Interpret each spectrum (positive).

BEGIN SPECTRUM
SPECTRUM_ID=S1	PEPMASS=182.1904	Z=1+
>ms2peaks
[83.086, 8] [C6H11+ loss of C6H13N]
[98.024, 2]
[100.112, 14] [C6H14N+ loss of C6H10]
[110.068, 1]
[114.055, 1]
[122.104, 1]
[123.080, 1]
[124.084, 1]
[167.073, 2]
[182.190, 100] [precursor]
END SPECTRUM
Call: Ion formula C12H24N+; adduct and structure open. A better scan would help confirm this. Estimated probability 0.98. Retention time: 5.1 min.

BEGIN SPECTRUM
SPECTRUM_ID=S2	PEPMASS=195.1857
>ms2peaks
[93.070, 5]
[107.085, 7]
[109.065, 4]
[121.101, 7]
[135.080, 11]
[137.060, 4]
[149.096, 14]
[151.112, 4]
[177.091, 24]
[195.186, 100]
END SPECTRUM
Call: Small ions: 107.085 C8H11+, 93.070 C7H9+. Retention time: 5.2 min.

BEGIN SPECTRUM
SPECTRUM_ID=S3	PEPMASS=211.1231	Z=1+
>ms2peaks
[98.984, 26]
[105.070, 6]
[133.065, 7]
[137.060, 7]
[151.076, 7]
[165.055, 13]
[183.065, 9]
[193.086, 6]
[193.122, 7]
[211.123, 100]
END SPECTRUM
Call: Small ions: 105.070 C8H9+. Retention time: 5.2 min.

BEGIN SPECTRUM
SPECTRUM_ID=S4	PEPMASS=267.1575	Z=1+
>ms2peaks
[93.070, 5] [C7H9+]
[99.044, 11] [C5H7O2+]
[109.065, 5] [C7H9O+]
[121.065, 5] [C8H9O+]
[203.106, 5]
[221.117, 5]
[231.138, 6]
[249.112, 6]
[249.148, 9]
[267.157, 100] [precursor]
END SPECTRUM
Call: Ion formula probably C13H24NaO4+. Another ion of the same compound would help confirm this. Estimated probability 0.68. Retention time: 4.8 min.

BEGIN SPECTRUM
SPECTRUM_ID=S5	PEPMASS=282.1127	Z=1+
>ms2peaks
[87.044, 1]
[103.075, 1]
[131.034, 3]
[206.097, 14] [C15H12N+ loss of C2H4O3]
[234.092, 12] [C16H12NO+ loss of CH4O2]
[235.076, 2]
[264.102, 100] [C17H14NO2+ loss of H2O]
[265.086, 3]
[282.112, 3] [precursor]
END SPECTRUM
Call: Likely Noroliveroline, OC1c2ccccc2-c2c3c(cc4c2C1NCC4)OCO3 (C17H15NO3, [M+H]+). Estimated probability 0.73. Retention time: 5.1 min.
Ranked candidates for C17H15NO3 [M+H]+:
Noroliveroline, OC1c2ccccc2-c2c3c(cc4c2C1NCC4)OCO3, p=0.73
not listed, p=0.27

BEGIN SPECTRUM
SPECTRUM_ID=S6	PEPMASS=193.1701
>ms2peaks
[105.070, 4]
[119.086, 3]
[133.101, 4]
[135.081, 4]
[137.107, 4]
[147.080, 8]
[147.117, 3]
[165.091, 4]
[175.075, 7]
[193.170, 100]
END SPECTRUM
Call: Neutral losses: C4H8 to 137.107. Small ions: 147.117 C11H15+, 137.107 C8H13N2+, 133.101 C10H13+, 119.086 C9H11+, 105.070 C8H9+. Retention time: 5.2 min.

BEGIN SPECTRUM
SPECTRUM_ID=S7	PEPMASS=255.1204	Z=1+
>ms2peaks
[107.086, 6] [C8H11+]
[135.081, 6] [C9H11O+]
[177.091, 6] [C11H13O2+ loss of H7NaO3]
[191.107, 7]
[195.101, 6] [C11H15O3+ loss of H5NaO2]
[209.117, 6]
[219.138, 10]
[237.112, 7]
[237.148, 9]
[255.120, 100] [precursor]
END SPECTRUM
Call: Ion formula probably C11H20NaO5+. Another ion of the same compound would help confirm this. Estimated probability 0.90. Retention time: 5.2 min.

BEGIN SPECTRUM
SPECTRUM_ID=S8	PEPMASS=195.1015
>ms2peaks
[93.070, 18] [C7H9+]
[107.086, 25] [C8H11+ loss of C3H4O3]
[125.096, 17] [C8H13O+ loss of C3H2O2]
[135.044, 24] [C8H7O2+ loss of C3H8O]
[135.081, 29] [C9H11O+ loss of C2H4O2]
[149.060, 22] [C9H9O2+ loss of C2H6O]
[149.096, 42] [C10H13O+ loss of CH2O2]
[177.055, 93]
[177.091, 28] [C11H13O2+ loss of H2O]
[195.102, 100] [precursor]
END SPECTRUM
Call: Ion formula C11H15O3+; adduct and structure open. Estimated probability 1.00. Retention time: 4.7 min.

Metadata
Source given for the study: environmental samples
Acquired on: Q Exactive
Material: aerosol filter extract
Dataset: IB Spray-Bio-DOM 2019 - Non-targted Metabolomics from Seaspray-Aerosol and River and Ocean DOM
